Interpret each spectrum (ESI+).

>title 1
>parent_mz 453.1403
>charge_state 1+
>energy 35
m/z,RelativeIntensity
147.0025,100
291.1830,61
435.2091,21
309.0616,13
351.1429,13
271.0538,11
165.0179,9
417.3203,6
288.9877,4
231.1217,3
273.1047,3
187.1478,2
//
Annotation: Unknown. tR 3289 s.

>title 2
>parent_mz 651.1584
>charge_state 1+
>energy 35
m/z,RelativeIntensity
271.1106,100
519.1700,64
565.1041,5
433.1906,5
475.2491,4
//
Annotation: Composition C29H31O17+; not identified further. A better scan would help confirm this. Confidence 0.96. tR 3312 s.
Peak formulas, by exact mass: 271.1106: C20H15O+

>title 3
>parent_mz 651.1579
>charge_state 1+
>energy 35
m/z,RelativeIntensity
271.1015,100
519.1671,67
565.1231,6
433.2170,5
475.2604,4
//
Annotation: Composition C29H31O17+; not identified further. A better scan would help confirm this. Confidence 0.95. tR 3315 s.
Peak formulas, by exact mass: 271.1015: C9H19O9+

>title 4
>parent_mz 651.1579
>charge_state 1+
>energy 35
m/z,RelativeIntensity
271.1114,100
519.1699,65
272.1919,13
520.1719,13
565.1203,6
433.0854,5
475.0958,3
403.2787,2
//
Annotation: Composition C29H31O17+; not identified further. A better scan would help confirm this. Confidence 0.94. tR 3315 s.
Peak formulas, by exact mass: 565.1203: C25H25O15+ (C4H6O2 lost); 271.1114: C20H15O+

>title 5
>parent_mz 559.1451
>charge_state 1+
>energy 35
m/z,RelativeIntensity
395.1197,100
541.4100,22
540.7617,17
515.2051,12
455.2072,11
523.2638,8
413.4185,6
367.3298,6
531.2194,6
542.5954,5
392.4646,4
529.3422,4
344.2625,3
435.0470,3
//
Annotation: Tentative composition C27H27O13+. tR 3319 s.

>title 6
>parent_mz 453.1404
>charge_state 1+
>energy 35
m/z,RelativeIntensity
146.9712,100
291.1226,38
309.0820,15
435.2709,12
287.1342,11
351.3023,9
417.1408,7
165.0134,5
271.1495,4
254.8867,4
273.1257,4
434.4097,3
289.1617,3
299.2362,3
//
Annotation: Unknown. tR 3332 s.

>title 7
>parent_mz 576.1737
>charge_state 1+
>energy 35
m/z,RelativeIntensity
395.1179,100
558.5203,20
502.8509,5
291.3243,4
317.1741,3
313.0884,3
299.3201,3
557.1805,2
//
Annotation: Tentative formulas, best first: C31H28F2N3O4S+ 0.33. tR 3391 s.

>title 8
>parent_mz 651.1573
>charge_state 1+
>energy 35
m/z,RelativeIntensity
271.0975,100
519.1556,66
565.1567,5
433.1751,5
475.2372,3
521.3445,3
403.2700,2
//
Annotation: Composition C29H31O17+; not identified further. A better scan would help confirm this. Confidence 0.92. tR 3449 s.
Peak formulas, by exact mass: 565.1567: C26H29O14+ (C3H2O3 lost); 271.0975: C16H15O4+

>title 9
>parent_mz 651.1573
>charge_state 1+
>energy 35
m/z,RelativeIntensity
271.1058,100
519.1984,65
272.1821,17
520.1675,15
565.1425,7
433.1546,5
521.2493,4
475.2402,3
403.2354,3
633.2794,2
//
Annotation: Composition C29H31O17+; not identified further. A better scan would help confirm this. Much of the strong signal is not assigned to this ion. tR 3449 s.

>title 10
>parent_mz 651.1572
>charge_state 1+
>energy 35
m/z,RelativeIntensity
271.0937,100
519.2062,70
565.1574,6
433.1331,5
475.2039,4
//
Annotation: Composition C29H31O17+; not identified further. A better scan would help confirm this. Much of the strong signal is not assigned to this ion. tR 3451 s.

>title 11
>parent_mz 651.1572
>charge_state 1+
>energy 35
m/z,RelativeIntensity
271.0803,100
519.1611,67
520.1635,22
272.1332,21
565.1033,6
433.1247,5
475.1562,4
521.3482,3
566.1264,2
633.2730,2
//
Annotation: Composition C29H31O17+; not identified further. A better scan would help confirm this. Much of the strong signal is not assigned to this ion. tR 3452 s.

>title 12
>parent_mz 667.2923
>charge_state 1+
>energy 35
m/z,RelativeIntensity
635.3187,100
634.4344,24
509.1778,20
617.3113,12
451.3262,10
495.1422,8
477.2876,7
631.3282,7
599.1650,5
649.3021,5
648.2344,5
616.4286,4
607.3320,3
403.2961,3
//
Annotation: Tentative formulas, best first: C36H42F3N4O3S+ 0.18. tR 3474 s.

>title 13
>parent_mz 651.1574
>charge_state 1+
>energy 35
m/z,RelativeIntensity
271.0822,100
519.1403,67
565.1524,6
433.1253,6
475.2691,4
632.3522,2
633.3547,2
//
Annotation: Composition C29H31O17+; not identified further. A better scan would help confirm this. Confidence 0.96. tR 3476 s.
Peak formulas, by exact mass: 271.0822: C12H15O7+

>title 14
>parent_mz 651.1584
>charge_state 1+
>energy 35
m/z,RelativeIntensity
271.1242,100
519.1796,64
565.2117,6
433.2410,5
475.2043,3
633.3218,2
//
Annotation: Composition C29H31O17+; not identified further. A better scan would help confirm this. Much of the strong signal is not assigned to this ion. tR 3478 s.

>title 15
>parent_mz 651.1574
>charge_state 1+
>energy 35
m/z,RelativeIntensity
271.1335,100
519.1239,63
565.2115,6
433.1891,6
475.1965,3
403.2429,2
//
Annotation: Composition C29H31O17+; not identified further. A better scan would help confirm this. Confidence 0.96. tR 3481 s.
Peak formulas, by exact mass: 271.1335: C17H19O3+

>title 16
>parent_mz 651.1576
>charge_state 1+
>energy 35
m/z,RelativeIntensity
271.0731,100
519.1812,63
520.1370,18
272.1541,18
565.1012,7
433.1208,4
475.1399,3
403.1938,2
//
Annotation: Composition C29H31O17+; not identified further. A better scan would help confirm this. tR 3487 s.

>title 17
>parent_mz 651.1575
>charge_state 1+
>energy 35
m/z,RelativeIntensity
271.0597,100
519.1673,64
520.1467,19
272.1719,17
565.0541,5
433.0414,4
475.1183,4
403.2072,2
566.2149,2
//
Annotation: Composition C29H31O17+; not identified further. A better scan would help confirm this. tR 3489 s.

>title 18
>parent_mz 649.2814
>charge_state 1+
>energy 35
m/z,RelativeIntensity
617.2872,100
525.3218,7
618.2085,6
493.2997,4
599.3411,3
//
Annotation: No confident match or formula. tR 3587 s.

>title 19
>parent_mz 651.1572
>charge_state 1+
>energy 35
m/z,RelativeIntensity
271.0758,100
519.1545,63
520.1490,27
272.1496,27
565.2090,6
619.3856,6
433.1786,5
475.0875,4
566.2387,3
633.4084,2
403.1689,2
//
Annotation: No annotation. tR 3647 s.

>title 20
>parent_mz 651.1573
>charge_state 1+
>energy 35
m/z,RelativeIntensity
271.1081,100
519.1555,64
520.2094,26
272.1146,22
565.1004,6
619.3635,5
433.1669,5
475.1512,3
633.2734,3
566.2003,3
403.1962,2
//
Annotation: Tentative formulas, best first: C32H33ClNaO11+ 0.08. tR 3652 s.

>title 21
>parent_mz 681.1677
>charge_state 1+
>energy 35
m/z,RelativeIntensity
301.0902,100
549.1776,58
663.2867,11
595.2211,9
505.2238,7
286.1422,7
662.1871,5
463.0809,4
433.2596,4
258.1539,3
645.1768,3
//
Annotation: Tentative formulas, best first: C22H39N2O18P2+ 0.20. tR 3670 s.

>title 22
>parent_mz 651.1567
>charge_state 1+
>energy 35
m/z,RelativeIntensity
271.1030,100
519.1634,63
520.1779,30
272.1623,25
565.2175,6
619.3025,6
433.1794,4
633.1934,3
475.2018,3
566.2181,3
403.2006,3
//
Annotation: Tentative formulas, best first: C24H38NaO15P2+ 0.21. tR 3680 s.

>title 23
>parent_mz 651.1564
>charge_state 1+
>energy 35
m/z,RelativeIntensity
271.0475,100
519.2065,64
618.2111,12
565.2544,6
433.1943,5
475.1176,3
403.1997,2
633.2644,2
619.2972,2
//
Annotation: Tentative formulas, best first: C37H26F3N2O4S+ 0.29. tR 3690 s.

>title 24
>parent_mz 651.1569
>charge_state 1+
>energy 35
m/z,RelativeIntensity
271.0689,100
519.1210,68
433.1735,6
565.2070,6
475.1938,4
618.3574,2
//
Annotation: Composition C29H31O17+; not identified further. A better scan would help confirm this. Much of the strong signal is not assigned to this ion. tR 3754 s.

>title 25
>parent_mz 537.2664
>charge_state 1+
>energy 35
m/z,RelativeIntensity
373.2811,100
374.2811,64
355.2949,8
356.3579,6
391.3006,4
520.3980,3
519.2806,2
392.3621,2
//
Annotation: Unassigned. tR 3901 s.

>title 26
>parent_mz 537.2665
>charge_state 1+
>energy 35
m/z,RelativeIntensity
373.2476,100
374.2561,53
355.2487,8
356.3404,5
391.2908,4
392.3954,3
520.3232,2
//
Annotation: Tentative formulas, best first: C22H42N4O9P+ 0.35. tR 3911 s.

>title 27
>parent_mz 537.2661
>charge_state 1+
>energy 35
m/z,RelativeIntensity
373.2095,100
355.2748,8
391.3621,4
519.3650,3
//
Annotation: No confident match or formula. tR 3915 s.

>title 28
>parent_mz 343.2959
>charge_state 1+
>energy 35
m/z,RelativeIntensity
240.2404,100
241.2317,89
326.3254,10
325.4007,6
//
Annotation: Composition C19H39N2O3+; not identified further. A better scan would help confirm this. tR 3922 s.

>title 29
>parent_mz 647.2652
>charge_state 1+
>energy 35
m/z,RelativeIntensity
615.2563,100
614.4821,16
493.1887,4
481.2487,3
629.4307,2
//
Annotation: Tentative formulas, best first: C39H37F2N4OS+ 0.11. tR 3923 s.

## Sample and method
Listed for the study as a whole: Petroselinum crispum, blank sample
Mass spectrometer: LTQ-FT (Thermo Fisher Scientific)
This injection: cultivar: Paramount; organism: Petroselinum crispum; treatment: cultivation shelf grown, 15N labeled; tissue: shoot
Project: LC-MS analysis of parsley
